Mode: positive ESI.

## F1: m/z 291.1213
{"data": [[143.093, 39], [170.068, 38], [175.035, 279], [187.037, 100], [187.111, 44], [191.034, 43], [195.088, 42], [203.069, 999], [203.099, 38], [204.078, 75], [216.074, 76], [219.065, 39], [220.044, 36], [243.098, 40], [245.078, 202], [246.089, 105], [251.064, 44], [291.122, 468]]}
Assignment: Tentatively CCOC1c2c(ccc3ccc(=O)oc23)OC(C)(C)C1O (C16H18O5, [M+H]+). A better scan would help confirm this. (p = 0.66). It comes off at 4.0 min.
Annotated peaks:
- 187.037 = C11H7O3+
- 187.111 = C13H15O+
- 203.069 = C12H11O3+
- 243.098 = C15H15O3+
- 245.078 = C14H13O4+
- 291.122 = C16H19O5+ (precursor)
Possible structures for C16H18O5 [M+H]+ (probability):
- CCOC1c2c(ccc3ccc(=O)oc23)OC(C)(C)C1O 66%
- something else 34%

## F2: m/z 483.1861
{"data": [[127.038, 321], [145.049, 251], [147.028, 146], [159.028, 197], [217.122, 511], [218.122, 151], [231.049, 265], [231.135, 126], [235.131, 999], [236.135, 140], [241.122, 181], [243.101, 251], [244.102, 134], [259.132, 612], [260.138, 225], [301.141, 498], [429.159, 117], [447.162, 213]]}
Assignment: Ion C23H31O11+, likely [M+H]+ of C23H30O11; structure open. A better scan would help confirm this. (p = 0.79). It comes off at 3.9 min.
Annotated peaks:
- 127.038 = C6H7O3+
- 145.049 = C6H9O4+
- 147.028 = C5H7O5+
- 159.028 = C6H7O5+
- 217.122 = C14H17O2+
- 231.049 = C9H11O7+
- 231.135 = C15H19O2+
- 235.131 = C14H19O3+
- 241.122 = C16H17O2+
- 243.101 = C15H15O3+
- 259.132 = C16H19O3+
- 301.141 = C18H21O4+
- 447.162 = C23H27O9+

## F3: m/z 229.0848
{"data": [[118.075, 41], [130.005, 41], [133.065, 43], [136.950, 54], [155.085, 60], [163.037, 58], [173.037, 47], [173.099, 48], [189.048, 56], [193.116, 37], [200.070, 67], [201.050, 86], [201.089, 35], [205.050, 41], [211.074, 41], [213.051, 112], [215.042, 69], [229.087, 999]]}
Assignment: Losses from the precursor: H2O to 211.074, CO to 201.089. Low-mass fragments fit 155.085 C12H11+. Formula: undetermined. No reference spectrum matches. It comes off at 4.0 min.

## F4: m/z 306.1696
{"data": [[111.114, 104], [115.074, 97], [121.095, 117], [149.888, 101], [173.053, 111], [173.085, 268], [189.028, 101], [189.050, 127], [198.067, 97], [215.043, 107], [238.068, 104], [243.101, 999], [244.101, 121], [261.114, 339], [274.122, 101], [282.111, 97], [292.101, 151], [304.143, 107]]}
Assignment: Ion formula probably C17H24NO4+. It comes off at 3.9 min.

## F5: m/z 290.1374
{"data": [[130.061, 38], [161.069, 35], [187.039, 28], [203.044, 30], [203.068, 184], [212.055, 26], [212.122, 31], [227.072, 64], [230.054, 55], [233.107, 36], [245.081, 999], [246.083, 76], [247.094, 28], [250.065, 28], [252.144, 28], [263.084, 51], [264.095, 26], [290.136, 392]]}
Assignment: Ion formula probably C16H20NO4+. (p = 0.68). It comes off at 3.8 min.
Annotated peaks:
- 203.068 = C12H11O3+
- 245.081 = C14H13O4+
- 290.136 = C16H20NO4+ (precursor)

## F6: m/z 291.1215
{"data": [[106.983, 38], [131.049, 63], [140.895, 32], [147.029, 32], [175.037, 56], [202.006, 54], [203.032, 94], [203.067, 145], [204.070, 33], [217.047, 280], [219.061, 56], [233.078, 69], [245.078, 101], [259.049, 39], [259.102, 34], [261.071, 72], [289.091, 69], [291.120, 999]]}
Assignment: Ion formula C16H19O5+; adduct and structure open. A better scan would help confirm this. (p = 0.96). It comes off at 4.0 min.
Annotated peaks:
- 131.049 = C9H7O+
- 175.037 = C10H7O3+
- 203.032 = C11H7O4+
- 203.067 = C12H11O3+
- 217.047 = C12H9O4+
- 233.078 = C13H13O4+
- 245.078 = C14H13O4+
- 261.071 = C14H13O5+
- 291.120 = C16H19O5+ (precursor)

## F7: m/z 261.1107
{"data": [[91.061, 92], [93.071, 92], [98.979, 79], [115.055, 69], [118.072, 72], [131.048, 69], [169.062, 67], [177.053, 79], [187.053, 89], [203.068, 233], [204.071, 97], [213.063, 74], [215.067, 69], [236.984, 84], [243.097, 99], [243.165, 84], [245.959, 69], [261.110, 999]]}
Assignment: Ion formula C15H17O4+; adduct and structure open. A better scan would help confirm this. It comes off at 4.1 min.

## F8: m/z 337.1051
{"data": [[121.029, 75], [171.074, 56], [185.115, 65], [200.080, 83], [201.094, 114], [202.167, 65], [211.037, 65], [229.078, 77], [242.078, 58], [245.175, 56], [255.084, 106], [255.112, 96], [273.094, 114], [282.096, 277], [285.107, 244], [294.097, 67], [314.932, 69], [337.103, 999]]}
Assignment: Ion formula probably C18H18NaO5+. Another ion of the same compound would help confirm this. It comes off at 4.0 min.

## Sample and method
Source: Citrus sinensis
Acquired on: maXis 4G
Study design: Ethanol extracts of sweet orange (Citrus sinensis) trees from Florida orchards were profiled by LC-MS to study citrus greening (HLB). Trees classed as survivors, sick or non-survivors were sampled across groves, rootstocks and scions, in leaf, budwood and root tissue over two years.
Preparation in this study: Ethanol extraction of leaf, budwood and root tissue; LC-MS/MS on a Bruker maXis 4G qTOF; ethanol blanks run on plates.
This injection: genotype: rootstock Sour Orange; strain: Parson Brown scion; disease rating: 2.5; setting: orchard grove; material: Roots; extract: ethanol; health: Survivor
Title: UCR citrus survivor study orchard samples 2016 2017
